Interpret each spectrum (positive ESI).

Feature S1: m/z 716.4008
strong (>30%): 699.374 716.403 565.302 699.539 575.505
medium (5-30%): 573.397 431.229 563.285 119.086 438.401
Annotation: Precursor loses NH3 to 699.374. Low-mass fragments fit 119.086 C9H11+. No confident formula. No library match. It comes off at 4.2 min.

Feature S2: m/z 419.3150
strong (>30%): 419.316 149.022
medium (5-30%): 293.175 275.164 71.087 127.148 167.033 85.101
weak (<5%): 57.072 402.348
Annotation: [M+H]+ of C26H42O4; probably Diisononyl phthalate, CC(C)CCCCCCOC(=O)c1ccccc1C(=O)OCCCCCCC(C)C or a near isomer. Likely class: Benzene and substituted derivatives. It comes off at 4.3 min.
Possible structures for C26H42O4 [M+H]+ (probability): Diisononyl phthalate, CC(C)CCCCCCOC(=O)c1ccccc1C(=O)OCCCCCCC(C)C: 0.76; Bis(3,5,5-trimethylhexyl) phthalate, CC(CCOC(=O)c1ccccc1C(=O)OCCC(C)CC(C)(C)C)CC(C)(C)C: 0.08; none of these: 0.16

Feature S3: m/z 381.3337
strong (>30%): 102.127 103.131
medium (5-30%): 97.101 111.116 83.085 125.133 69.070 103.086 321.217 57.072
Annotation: Low-mass fragments fit 125.133 C9H17+, 111.116 C8H15+, 102.127 C6H16N+, 97.101 C7H13+, 83.085 C6H11+. No confident formula. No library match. It comes off at 4.4 min.

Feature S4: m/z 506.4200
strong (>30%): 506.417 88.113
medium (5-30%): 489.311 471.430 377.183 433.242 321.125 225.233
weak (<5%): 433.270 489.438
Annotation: Best ion formula, uncertain: C31H56NO4+. It comes off at 4.4 min.

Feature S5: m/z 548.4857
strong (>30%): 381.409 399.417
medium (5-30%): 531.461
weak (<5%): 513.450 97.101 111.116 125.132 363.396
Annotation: Formula candidates: C31H66NO6+, score 0.59. Top candidate: [M+NH4]+ of C31H62O6. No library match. It comes off at 4.4 min.

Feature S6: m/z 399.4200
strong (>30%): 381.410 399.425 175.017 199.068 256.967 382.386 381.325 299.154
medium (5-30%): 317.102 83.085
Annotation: Precursor loses H2O to 381.410. Best ion formula, uncertain: C26H55O2+. It comes off at 4.5 min.

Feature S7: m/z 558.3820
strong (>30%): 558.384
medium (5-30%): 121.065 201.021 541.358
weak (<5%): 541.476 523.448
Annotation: Best ion formula, uncertain: C30H56NO6S+. It comes off at 4.5 min.

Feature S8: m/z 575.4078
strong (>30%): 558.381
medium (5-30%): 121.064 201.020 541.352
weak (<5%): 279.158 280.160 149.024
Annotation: Precursor loses NH3 to 558.381. Best ion formula, uncertain: C30H59N2O6S+. Another ion of the same compound would help confirm this. It comes off at 4.5 min.

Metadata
Sample origin: Aedes albopictus
Study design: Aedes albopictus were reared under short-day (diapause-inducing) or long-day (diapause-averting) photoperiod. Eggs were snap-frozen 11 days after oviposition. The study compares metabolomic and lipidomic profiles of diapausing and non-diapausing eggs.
Sample: method: QTOF positive mode; treatment: short day photoperiod (8h light:16h dark), diapause; time: 11 days post-oviposition; material: eggs
Data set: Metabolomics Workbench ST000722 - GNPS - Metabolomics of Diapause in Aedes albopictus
